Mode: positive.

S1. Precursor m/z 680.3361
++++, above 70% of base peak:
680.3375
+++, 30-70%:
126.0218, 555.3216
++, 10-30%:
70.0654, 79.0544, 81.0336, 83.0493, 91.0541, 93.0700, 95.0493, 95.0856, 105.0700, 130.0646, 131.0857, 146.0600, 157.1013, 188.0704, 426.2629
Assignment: Fragments with one fitting formula: 157.1013 C12H13+, 131.0857 C10H11+, 130.0646 C9H8N+, 105.0700 C8H9+, 95.0856 C7H11+, 95.0493 C6H7O+, 93.0700 C7H9+, 91.0541 C7H7+, 83.0493 C5H7O+, 81.0336 C5H5O+, 79.0544 C6H7+, 70.0654 C4H8N+. RT = 2.7 min

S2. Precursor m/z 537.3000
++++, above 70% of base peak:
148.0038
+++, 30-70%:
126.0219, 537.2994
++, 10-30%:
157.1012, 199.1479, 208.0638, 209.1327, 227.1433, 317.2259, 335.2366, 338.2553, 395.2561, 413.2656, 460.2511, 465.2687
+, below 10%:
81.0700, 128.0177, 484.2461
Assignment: Formula candidates: C28H45N2O6S+, score 0.24. Fragments with one fitting formula: 157.1012 C12H13+, 81.0700 C6H9+. RT = 2.8 min

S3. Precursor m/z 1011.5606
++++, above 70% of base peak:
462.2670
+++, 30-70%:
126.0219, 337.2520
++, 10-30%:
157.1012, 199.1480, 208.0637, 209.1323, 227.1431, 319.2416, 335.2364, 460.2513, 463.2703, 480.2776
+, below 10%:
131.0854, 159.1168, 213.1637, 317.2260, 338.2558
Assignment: Fragments with one fitting formula: 159.1168 C12H15+, 157.1012 C12H13+, 131.0854 C10H11+. RT = 2.8 min

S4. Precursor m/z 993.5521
++++, above 70% of base peak:
462.2672
+++, 30-70%:
126.0219 [C2H8NO3S+], 337.2521
++, 10-30%:
208.0637 [C7H14NO4S+], 209.1324, 227.1432, 319.2415, 335.2364, 460.2512, 480.2776
+, below 10%:
131.0854 [C10H11+], 157.1012 [C12H13+], 159.1169 [C12H15+], 199.1481 [C15H19+], 213.1638 [C16H21+], 227.1785 [C17H23+], 317.2259, 463.2703
Assignment: Tentatively CC(CC(=O)NCCS(=O)(=O)O)C1CCC2C3C(O)CC4CC(O)CCC4(C)C3CCC12C or a related isomer (C25H43NO6S, [2M+Na]+). This ion alone may not settle the call. RT = 2.8 min

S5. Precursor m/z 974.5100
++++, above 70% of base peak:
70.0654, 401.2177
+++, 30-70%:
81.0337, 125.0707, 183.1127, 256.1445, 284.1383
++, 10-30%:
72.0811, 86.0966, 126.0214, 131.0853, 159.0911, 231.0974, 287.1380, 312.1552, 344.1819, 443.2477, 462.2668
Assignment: Fragments with one fitting formula: 159.0911 C10H11N2+, 131.0853 C10H11+, 86.0966 C5H12N+, 81.0337 C5H5O+, 72.0811 C4H10N+, 70.0654 C4H8N+. RT = 2.8 min

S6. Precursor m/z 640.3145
++++, above 70% of base peak:
126.0219 [C2H8NO3S+], 464.2829 [C26H42NO4S+]
+++, 30-70%:
201.1637 [C15H21+], 339.2685 [C24H35O+]
++, 10-30%:
121.1011 [C9H13+], 133.1011 [C10H13+], 135.1167 [C10H15+], 147.1168 [C11H15+], 149.1324 [C11H17+], 161.1325 [C12H17+], 175.1482 [C13H19+], 189.1638 [C14H21+], 208.0638 [C7H14NO4S+], 215.1795 [C16H23+], 321.2572 [C24H33+], 465.2858
+, below 10%:
95.0855 [C7H11+], 177.1275 [C12H17O+]
Assignment: Tentative composition C32H50NO10S+. RT = 2.9 min

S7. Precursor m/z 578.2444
++++, above 70% of base peak:
126.0219 [C2H8NO3S+]
+++, 30-70%:
159.1169 [C12H15+], 209.1326 [C16H17+], 319.2417 [C24H31+], 337.2521 [C24H33O+]
++, 10-30%:
93.0700 [C7H9+], 133.1011 [C10H13+], 145.1012 [C11H13+], 199.1480 [C15H19+], 208.0635 [C7H14NO4S+], 213.1637 [C16H21+], 227.1432 [C16H19O+], 462.2674 [C22H40NO9+]
+, below 10%:
81.0700 [C6H9+], 95.0855 [C7H11+], 107.0854 [C8H11+], 157.1010 [C12H13+], 185.1324 [C14H17+]
Assignment: Tentatively 3-Sulfocholyltaurine, CC(CCC(=O)NCCS(=O)(=O)O)C1CCC2C3C(O)CC4CC(OS(=O)(=O)O)CCC4(C)C3CC(O)C12C or a related isomer (C26H45NO10S2, [M+H-H2O]+). RT = 3.0 min.
Chance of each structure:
  3-Sulfocholyltaurine, CC(CCC(=O)NCCS(=O)(=O)O)C1CCC2C3C(O)CC4CC(OS(=O)(=O)O)CCC4(C)C3CC(O)C12C as [M+H-H2O]+ (0.20)
  CC(CCC(=O)NCCS(=O)(=O)O)C1CCC2C3C(OS(=O)(=O)O)CC4CC(O)CCC4(C)C3CC(O)C12C as [M+H-H2O]+ (0.07)
  CC(CCC(=O)NCCS(=O)(=O)O)C1CCC2C3C(O)C=C4CC(OS(=O)(=O)O)CCC4(C)C3CCC12C as [M+H]+ (0.06)
  something else (0.67)

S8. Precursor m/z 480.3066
++++, above 70% of base peak:
480.3083 [C23H47NO7P+ precursor]
+++, 30-70%:
110.0713, 126.0219
++, 10-30%:
81.0701 [C6H9+], 93.0698 [C7H9+], 95.0855 [C7H11+], 105.0697 [C8H9+], 107.0856 [C8H11+], 109.1012 [C8H13+], 119.0856 [C9H11+], 125.0961 [C8H13O+], 152.0569, 152.0818, 156.0768, 245.1371, 337.2523, 434.3023 [C22H45NO5P+], 462.2661
Assignment: Tentative composition C23H47NO7P+. This spectrum alone may not be enough to confirm it. RT = 3.0 min

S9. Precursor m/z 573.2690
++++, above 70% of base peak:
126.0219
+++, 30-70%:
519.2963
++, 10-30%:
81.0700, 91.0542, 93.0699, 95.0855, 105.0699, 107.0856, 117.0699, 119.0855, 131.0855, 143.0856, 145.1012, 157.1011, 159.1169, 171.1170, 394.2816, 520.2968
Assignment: Fragments with one fitting formula: 171.1170 C13H15+, 159.1169 C12H15+, 157.1011 C12H13+, 145.1012 C11H13+, 143.0856 C11H11+, 131.0855 C10H11+, 119.0855 C9H11+, 117.0699 C9H9+, 107.0856 C8H11+, 105.0699 C8H9+, 95.0855 C7H11+, 93.0699 C7H9+, 91.0542 C7H7+, 81.0700 C6H9+. RT = 3.0 min

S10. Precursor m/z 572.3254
++++, above 70% of base peak:
126.0219 [C2H8NO3S+]
+++, 30-70%:
251.1795 [C19H23+], 319.2419, 500.2830 [C29H42NO4S+], 518.2933 [C29H44NO5S+]
++, 10-30%:
81.0700 [C6H9+], 93.0699 [C7H9+], 95.0854 [C7H11+], 107.0854 [C8H11+], 119.0855 [C9H11+], 121.1013 [C9H13+], 125.0962 [C8H13O+], 131.0855 [C10H11+], 145.1014 [C11H13+], 147.1172 [C11H15+], 157.1009 [C12H13+], 159.1166 [C12H15+], 171.1167 [C13H15+]
Assignment: C29H50NO8S+; most likely C29H49NO8S as [M+H]+. No structure assigned. RT = 3.1 min

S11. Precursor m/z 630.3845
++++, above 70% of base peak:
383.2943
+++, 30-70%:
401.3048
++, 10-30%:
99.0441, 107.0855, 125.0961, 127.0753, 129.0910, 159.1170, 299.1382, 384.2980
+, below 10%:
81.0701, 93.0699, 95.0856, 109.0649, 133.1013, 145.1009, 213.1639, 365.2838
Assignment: Fragments with one fitting formula: 159.1170 C12H15+, 145.1009 C11H13+, 133.1013 C10H13+, 109.0649 C7H9O+, 107.0855 C8H11+, 95.0856 C7H11+, 93.0699 C7H9+, 81.0701 C6H9+. RT = 3.1 min

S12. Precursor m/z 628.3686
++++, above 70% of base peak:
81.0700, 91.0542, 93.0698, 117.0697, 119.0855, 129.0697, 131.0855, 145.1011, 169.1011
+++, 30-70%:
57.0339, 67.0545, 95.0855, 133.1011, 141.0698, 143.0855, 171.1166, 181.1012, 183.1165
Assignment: Formula candidates: C32H54NO11+, score 0.47. Fragments with one fitting formula: 171.1166 C13H15+, 169.1011 C13H13+, 145.1011 C11H13+, 143.0855 C11H11+, 141.0698 C11H9+, 133.1011 C10H13+, 131.0855 C10H11+, 129.0697 C10H9+, 119.0855 C9H11+, 117.0697 C9H9+, 95.0855 C7H11+, 93.0698 C7H9+, 91.0542 C7H7+, 81.0700 C6H9+, 67.0545 C5H7+, 57.0339 C3H5O+. RT = 3.4 min

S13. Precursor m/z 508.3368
++++, above 70% of base peak:
508.3384 [C27H46N3O6+ precursor]
+++, 30-70%:
110.0712 [C5H8N3+]
++, 10-30%:
107.0856 [C8H11+], 125.0959 [C8H13O+], 152.0818 [C7H10N3O+], 156.0767 [C6H10N3O2+], 198.0872 [C8H12N3O3+], 208.0967 [C11H14NO3+], 420.3215 [C24H42N3O3+], 462.3321 [C26H44N3O4+], 466.3290 [C25H44N3O5+]
+, below 10%:
81.0698 [C6H9+], 95.0603 [C5H7N2+], 95.0855 [C7H11+], 97.1012 [C7H13+], 109.1011 [C8H13+], 133.1014 [C10H13+], 180.0764 [C8H10N3O2+]
Assignment: Tentative composition C27H46N3O6+. RT = 3.5 min

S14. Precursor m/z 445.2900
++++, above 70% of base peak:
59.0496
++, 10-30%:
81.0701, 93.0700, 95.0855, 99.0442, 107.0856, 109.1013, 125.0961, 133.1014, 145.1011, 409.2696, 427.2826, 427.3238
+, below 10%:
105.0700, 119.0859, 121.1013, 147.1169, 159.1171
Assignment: Formula candidates: C22H41N2O7+, score 0.56. The first would be C22H40N2O7 as [M+H]+. Under C22H41N2O7+: fragment formulas: 427.2826 C22H39N2O6+, 409.2696 C22H37N2O5+, 159.1171 C12H15+, 147.1169 C11H15+, 145.1011 C11H13+, 133.1014 C10H13+, 125.0961 C8H13O+, 121.1013 C9H13+, 119.0859 C9H11+, 109.1013 C8H13+, 107.0856 C8H11+, 105.0700 C8H9+, 99.0442 C5H7O2+, 95.0855 C7H11+, 93.0700 C7H9+, 81.0701 C6H9+, 59.0496 C3H7O+. Losses from the precursor: 2 H2O to 409.2696. RT = 3.6 min

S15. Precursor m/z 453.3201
++++, above 70% of base peak:
81.0700 [C6H9+], 91.0542 [C7H7+], 93.0699 [C7H9+], 95.0856 [C7H11+], 131.0856 [C10H11+], 145.1012 [C11H13+]
+++, 30-70%:
57.0340 [C3H5O+], 67.0546 [C5H7+], 69.0702 [C5H9+], 79.0545 [C6H7+], 105.0699 [C8H9+], 107.0855 [C8H11+], 109.1011 [C8H13+], 117.0700 [C9H9+], 119.0855 [C9H11+], 121.1012 [C9H13+], 133.1012 [C10H13+], 143.0856 [C11H11+]
Assignment: Tentative composition C26H45O6+. RT = 3.7 min

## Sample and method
Source given for the study: environmental samples
Instrument: Q Exactive
Preparation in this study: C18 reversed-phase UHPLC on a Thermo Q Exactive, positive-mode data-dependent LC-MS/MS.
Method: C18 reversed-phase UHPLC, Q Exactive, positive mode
Data set: EMP 500 Metabolomics
MassIVE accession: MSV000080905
